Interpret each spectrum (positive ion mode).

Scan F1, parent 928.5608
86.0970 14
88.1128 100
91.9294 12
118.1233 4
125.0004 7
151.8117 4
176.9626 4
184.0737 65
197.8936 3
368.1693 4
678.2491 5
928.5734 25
Fragments with one fitting formula: 88.1128 C5H14N+, 86.0970 C5H12N+. Observed at 7.7 min.

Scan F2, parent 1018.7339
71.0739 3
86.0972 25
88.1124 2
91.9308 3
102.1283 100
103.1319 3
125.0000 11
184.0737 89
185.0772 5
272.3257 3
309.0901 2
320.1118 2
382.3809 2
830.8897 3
Fragments with one fitting formula: 102.1283 C6H16N+, 86.0972 C5H12N+. Observed at 7.7 min.

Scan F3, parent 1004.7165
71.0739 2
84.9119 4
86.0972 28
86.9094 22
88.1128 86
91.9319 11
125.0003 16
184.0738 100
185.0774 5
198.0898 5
Fragments with one fitting formula: 88.1128 C5H14N+, 86.0972 C5H12N+. Observed at 7.7 min.

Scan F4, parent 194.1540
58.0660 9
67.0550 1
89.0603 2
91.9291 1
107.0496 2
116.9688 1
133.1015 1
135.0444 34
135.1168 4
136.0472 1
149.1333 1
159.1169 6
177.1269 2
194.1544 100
Likely formula C12H19NO ([M+H]+, ion C12H20NO+). Observed at 7.7 min.

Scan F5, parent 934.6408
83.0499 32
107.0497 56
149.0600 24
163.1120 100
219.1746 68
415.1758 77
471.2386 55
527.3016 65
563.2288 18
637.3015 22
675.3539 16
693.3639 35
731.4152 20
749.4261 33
Likely CC(C)(C)c1cc(CCC(=O)OCC(CO)(COC(=O)CCc2cc(C(C)(C)C)c(O)c(C(C)(C)C)c2)COC(=O)CCc2cc(C(C)(C)C)c(O)c(C(C)(C)C)c2)cc(C(C)(C)C)c1O (C56H84O10, [M+NH4]+). Observed at 7.8 min.
Structure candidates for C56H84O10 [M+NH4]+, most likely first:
- CC(C)(C)c1cc(CCC(=O)OCC(CO)(COC(=O)CCc2cc(C(C)(C)C)c(O)c(C(C)(C)C)c2)COC(=O)CCc2cc(C(C)(C)C)c(O)c(C(C)(C)C)c2)cc(C(C)(C)C)c1O 75%
- something else 25%

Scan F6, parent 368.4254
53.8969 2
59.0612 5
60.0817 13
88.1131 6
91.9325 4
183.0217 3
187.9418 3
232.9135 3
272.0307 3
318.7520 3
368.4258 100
Tentative composition C25H54N+. Observed at 7.8 min.

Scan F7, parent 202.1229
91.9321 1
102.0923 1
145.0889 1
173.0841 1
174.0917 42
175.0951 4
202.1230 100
Tentatively 6-ethoxy-2,4-dimethylquinoline, CCOc1ccc2nc(C)cc(C)c2c1 (C13H15NO, [M+H]+). Observed at 7.8 min.
Structure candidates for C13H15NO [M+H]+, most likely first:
- 6-ethoxy-2,4-dimethylquinoline, CCOc1ccc2nc(C)cc(C)c2c1 66%
- something else 34%

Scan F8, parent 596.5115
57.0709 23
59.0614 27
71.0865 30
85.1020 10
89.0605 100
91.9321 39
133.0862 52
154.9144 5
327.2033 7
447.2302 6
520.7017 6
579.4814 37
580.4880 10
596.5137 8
Tentatively CCCCCCCCCCCCCCCCCCOCCOCCOCCOCCOCCOCCOCCO or a related isomer (C32H66O8, [M+NH4]+). Observed at 7.8 min.
Structure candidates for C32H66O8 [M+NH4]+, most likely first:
- CCCCCCCCCCCCCCCCCCOCCOCCOCCOCCOCCOCCOCCO 58%
- something else 42%

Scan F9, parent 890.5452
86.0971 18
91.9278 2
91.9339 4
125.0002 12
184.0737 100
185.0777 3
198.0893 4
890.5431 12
Tentative composition C47H82NNaO11P+. This ion alone may not settle the call. Observed at 7.8 min.

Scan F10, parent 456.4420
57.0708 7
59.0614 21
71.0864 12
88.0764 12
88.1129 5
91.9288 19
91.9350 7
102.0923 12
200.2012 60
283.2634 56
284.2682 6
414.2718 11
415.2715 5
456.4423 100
Tentative composition C28H58NO3+. Observed at 7.9 min.

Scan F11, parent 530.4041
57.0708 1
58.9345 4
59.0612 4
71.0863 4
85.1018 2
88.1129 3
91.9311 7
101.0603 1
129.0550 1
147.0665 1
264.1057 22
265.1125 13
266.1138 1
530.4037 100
Fragments with one fitting formula: 88.1129 C5H14N+, 85.1018 C6H13+, 71.0863 C5H11+, 59.0612 C2H7N2+, 57.0708 C4H9+. Observed at 7.9 min.

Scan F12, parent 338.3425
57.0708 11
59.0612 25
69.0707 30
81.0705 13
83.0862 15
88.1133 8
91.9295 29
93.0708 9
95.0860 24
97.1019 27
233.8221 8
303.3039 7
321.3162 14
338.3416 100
A weak lead: FA 22:1 amide, C22H43NO, [M+H]+. Observed at 7.9 min.

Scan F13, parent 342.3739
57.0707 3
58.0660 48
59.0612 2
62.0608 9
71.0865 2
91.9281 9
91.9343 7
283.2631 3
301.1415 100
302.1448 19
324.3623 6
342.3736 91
Fragments with one fitting formula: 62.0608 C2H8NO+, 58.0660 C3H8N+. Observed at 7.9 min.

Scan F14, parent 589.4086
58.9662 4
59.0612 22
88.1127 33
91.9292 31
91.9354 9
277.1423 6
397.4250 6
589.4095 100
Tentative composition C33H58NaO7+. This ion alone may not settle the call. Observed at 7.9 min.

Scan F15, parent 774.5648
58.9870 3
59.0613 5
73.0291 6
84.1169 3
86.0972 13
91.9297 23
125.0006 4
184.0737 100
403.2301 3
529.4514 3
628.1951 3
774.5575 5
Probably PC 34:2;O, C42H80NO9P, as [M+H]+. Observed at 7.9 min.

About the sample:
Species: Homo sapiens
Instrument: Q-Exactive
Preparation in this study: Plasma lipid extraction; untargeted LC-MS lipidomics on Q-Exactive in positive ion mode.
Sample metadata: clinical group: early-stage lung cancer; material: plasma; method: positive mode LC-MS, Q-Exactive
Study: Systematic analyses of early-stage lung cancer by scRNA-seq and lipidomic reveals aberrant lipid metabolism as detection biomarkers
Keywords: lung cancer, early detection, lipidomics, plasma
